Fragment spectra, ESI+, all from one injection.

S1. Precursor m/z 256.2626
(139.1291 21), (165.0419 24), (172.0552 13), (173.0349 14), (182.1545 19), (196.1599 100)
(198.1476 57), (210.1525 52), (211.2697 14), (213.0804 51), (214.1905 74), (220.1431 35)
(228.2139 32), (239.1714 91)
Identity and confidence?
Tentative composition C16H34NO+. Observed at 5142 s.

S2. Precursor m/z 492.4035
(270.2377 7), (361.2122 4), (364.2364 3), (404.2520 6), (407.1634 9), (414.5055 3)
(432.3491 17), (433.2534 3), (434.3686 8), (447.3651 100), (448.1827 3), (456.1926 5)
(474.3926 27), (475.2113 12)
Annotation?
Tentative composition C30H54NO4+. Observed at 5143 s.

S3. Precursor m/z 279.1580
(95.0853 36) <C7H11+>, (107.0853 17) <C8H11+>, (109.1013 31) <C8H13+>, (121.1009 28) <C9H13+>, (123.0800 19) <C8H11O+>, (123.1171 16) <C9H15+>
(135.1165 21) <C10H15+>, (137.0960 23) <C9H13O+>, (149.0231 100) <C8H5O3+>, (191.1031 22), (201.0454 24), (219.0553 23)
(221.1150 22), (261.2190 41)
Identity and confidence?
Ion C16H23O4+, likely [M+H]+ of C16H22O4; structure open. Class: Benzene and substituted derivatives. (p = 0.96). Observed at 5144 s.
Structure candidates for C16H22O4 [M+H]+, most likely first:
- Dibutyl phthalate, CCCCOC(=O)c1ccccc1C(=O)OCCCC 0.30
- Diisobutyl phthalate, CC(C)COC(=O)c1ccccc1C(=O)OCC(C)C 0.07
- none of these 0.63

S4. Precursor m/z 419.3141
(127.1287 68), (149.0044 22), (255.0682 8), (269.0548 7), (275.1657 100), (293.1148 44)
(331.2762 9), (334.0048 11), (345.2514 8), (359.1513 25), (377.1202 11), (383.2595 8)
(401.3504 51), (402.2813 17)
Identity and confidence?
Tentative composition C26H43O4+. Much of the strong signal is not assigned to this ion. Observed at 5153 s.

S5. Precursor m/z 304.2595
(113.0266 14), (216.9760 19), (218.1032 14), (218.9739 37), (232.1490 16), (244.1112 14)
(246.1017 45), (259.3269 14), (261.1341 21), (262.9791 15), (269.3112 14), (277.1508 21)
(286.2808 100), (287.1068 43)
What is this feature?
Tentative composition C18H35NNaO+. This ion alone may not settle the call. Much of the strong signal is not assigned to this ion. Observed at 5154 s.

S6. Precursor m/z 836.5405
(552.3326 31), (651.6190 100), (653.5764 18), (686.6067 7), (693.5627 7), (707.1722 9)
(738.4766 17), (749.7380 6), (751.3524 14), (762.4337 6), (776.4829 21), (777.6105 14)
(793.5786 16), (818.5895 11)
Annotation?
Tentative composition C46H79NO10P+. Observed at 5155 s.

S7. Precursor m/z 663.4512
(439.2024 14) <C26H32O4P+>, (495.2644 100) <C30H40O4P+>, (551.3275 66) <C34H48O4P+>, (607.3900 16) <C38H56O4P+>, (663.4564 2) <precursor>
Identity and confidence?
[M+H]+ of C42H63O4P, probably Tris(2,4-di-tert-butylphenyl)phosphate, CC(C)(C)c1ccc(OP(=O)(Oc2ccc(C(C)(C)C)cc2C(C)(C)C)Oc2ccc(C(C)(C)C)cc2C(C)(C)C)c(C(C)(C)C)c1. Class: Organic phosphoric acids and derivatives. (p = 0.80). Observed at 5157 s.
Structure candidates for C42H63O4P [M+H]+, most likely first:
- Tris(2,4-di-tert-butylphenyl)phosphate, CC(C)(C)c1ccc(OP(=O)(Oc2ccc(C(C)(C)C)cc2C(C)(C)C)Oc2ccc(C(C)(C)C)cc2C(C)(C)C)c(C(C)(C)C)c1 0.80
- tris(3,5-ditert-butylphenyl) phosphate, CC(C)(C)c1cc(OP(=O)(Oc2cc(C(C)(C)C)cc(C(C)(C)C)c2)Oc2cc(C(C)(C)C)cc(C(C)(C)C)c2)cc(C(C)(C)C)c1 0.04
- none of these 0.16

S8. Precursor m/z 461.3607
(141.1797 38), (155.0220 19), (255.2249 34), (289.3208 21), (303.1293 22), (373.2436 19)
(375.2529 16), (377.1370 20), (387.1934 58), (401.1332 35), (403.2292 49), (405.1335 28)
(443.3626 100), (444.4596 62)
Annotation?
Tentative composition C29H49O4+. A better scan would help confirm this. Much of the strong signal is not assigned to this ion. Observed at 5161 s.

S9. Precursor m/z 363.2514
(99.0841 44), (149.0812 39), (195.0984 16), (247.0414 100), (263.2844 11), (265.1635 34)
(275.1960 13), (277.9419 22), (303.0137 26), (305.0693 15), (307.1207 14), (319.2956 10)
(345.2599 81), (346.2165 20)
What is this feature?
Tentative composition C22H35O4+. Much of the strong signal is not assigned to this ion. Observed at 5164 s.

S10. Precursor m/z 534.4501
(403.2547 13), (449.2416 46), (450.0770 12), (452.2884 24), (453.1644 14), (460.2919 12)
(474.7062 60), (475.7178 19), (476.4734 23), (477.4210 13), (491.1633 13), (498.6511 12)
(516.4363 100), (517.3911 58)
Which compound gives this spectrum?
Tentative composition C33H60NO4+. Observed at 5167 s.

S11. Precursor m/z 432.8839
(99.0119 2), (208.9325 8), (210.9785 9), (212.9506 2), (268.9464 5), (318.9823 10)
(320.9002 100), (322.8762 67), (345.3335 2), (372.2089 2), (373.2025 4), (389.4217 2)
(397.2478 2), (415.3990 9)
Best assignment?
Reads as inorganic or metal-containing ion. A better scan would help confirm this. (p = 0.78). Observed at 5168 s.

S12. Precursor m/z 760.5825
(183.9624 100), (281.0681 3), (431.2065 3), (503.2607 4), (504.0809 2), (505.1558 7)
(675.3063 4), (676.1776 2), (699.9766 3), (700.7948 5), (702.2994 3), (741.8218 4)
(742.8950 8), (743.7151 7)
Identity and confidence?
The ion is C42H83NO8P+. A better scan would help confirm this. Observed at 5173 s.

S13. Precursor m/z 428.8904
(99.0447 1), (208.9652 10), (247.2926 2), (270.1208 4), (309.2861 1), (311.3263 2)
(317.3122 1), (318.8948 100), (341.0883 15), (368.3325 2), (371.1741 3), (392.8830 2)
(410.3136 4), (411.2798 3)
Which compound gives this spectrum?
Tentative composition C9H16Cl6O4P+. A better scan would help confirm this. Much of the strong signal is not assigned to this ion. Observed at 5175 s.

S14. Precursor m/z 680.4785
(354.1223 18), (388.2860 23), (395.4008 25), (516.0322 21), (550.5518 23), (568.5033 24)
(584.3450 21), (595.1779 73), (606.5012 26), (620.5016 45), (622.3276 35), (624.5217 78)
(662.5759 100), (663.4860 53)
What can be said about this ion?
Tentative composition C42H67NO4P+. This ion alone may not settle the call. Observed at 5177 s.

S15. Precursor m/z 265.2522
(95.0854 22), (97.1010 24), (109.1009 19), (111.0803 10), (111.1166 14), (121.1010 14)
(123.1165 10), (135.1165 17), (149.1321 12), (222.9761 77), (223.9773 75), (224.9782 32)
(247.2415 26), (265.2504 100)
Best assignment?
Precursor loses H2O to 247.2415. Low-mass fragments fit 149.1321 C11H17+, 135.1165 C10H15+, 123.1165 C9H15+, 121.1010 C9H13+, 111.1166 C8H15+, 111.0803 C7H11O+, 109.1009 C8H13+, 97.1010 C7H13+, 95.0854 C7H11+. Observed at 5178 s.

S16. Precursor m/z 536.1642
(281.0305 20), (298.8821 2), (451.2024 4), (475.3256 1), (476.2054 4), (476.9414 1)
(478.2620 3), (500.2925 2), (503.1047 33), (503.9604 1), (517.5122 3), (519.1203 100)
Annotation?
Reads as siloxane background ion. A better scan would help confirm this. (p = 0.93). Observed at 5180 s.

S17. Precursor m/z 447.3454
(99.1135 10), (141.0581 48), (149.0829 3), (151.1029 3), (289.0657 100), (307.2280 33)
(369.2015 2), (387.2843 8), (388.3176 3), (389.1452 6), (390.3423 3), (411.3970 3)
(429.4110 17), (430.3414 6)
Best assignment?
Tentative composition C28H47O4+. A better scan would help confirm this. Much of the strong signal is not assigned to this ion. Observed at 5182 s.

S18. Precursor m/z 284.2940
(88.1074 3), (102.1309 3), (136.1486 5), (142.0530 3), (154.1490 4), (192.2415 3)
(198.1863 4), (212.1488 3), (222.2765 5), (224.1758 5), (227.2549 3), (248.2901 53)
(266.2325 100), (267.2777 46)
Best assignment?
Tentative composition C18H38NO+. Observed at 5183 s.

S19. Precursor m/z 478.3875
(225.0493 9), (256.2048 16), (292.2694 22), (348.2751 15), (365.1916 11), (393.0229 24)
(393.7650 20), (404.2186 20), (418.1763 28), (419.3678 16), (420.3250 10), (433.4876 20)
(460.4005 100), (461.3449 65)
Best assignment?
Tentative composition C29H52NO4+. A better scan would help confirm this. Observed at 5184 s.

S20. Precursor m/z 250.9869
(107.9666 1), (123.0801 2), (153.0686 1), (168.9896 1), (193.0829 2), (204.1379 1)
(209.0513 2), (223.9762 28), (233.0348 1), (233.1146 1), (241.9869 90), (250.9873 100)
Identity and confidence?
Reads as inorganic or metal-containing ion. (p = 0.80). Observed at 5187 s.

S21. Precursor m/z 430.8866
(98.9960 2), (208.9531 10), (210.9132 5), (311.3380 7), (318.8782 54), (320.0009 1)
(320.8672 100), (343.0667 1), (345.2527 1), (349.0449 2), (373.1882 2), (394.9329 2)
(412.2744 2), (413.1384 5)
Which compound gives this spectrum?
Reads as inorganic or metal-containing ion. (p = 0.80). Observed at 5192 s.

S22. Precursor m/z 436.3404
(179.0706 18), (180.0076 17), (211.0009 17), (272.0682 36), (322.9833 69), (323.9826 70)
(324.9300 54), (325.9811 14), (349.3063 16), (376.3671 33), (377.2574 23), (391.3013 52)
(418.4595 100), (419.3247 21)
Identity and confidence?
Tentative composition C26H46NO4+. Much of the strong signal is not assigned to this ion. Observed at 5193 s.

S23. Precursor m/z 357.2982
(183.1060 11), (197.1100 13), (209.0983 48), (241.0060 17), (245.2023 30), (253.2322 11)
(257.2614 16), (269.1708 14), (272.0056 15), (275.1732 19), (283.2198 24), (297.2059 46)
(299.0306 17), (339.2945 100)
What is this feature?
Tentative composition C21H41O4+. Observed at 5195 s.

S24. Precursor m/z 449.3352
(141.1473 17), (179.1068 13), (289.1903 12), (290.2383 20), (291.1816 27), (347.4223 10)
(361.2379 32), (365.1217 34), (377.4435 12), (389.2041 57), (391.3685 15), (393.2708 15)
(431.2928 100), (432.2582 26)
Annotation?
Tentative composition C26H45N2O4+. A better scan would help confirm this. Observed at 5199 s.

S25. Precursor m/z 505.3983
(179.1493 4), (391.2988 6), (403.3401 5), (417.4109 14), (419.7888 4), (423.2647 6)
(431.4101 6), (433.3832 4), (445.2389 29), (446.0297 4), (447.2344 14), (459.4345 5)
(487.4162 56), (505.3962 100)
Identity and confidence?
Tentative composition C30H53N2O4+. A better scan would help confirm this. Observed at 5201 s.

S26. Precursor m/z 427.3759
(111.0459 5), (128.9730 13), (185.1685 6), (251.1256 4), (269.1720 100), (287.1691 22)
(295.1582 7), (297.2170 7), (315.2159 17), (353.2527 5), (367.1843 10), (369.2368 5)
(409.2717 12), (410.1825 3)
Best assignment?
The ion is C26H51O4+. A better scan would help confirm this. Much of the strong signal is not assigned to this ion. Observed at 5205 s.

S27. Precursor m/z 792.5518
(478.2942 5) <C23H45NO7P+>, (520.3825 4), (537.2553 6), (607.5555 4), (612.8041 6), (651.5950 100) <C44H77NO2+•>
(659.8529 3), (682.3136 3), (705.5139 5), (732.5513 6), (734.5248 3), (749.5670 10)
(774.5353 10), (775.4915 4)
Which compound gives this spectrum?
Tentative composition C45H79NO8P+. Observed at 5206 s.

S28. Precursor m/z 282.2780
(95.0854 11) <C7H11+>, (97.1011 15) <C7H13+>, (109.1010 9) <C8H13+>, (111.1167 11) <C8H15+>, (114.0912 12) <C6H12NO+>, (121.1011 9) <C9H13+>
(128.1068 10) <C7H14NO+>, (135.1166 13) <C10H15+>, (142.1223 7) <C8H16NO+>, (149.1323 11) <C11H17+>, (163.1478 8), (247.2416 38) <C18H31+>
(265.2521 33) <C18H33O+>, (282.2787 100) <precursor>
Identity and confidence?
Tentatively the lipid FA 18:1 amide (C18H35NO, [M+H]+). (p = 0.53). Observed at 5207 s.

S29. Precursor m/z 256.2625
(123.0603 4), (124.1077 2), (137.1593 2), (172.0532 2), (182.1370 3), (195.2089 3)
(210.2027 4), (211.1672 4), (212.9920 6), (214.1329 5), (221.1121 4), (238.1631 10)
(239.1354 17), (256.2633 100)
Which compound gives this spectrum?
Tentative composition C16H34NO+. Observed at 5209 s.

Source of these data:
Organism: Mus musculus
Acquired on: LTQ Orbitrap Velos
Study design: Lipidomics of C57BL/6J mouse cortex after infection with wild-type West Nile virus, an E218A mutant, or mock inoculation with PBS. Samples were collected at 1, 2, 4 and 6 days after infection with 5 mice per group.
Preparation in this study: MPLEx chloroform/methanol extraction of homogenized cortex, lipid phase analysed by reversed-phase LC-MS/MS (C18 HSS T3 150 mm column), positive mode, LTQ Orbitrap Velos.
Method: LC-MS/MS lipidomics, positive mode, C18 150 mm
Strain: C57BL/6J
Time: 4 days
Extract: MPLEx chloroform/methanol, lipid phase
Material: brain cortex
Treatment: wild-type West Nile virus
Title: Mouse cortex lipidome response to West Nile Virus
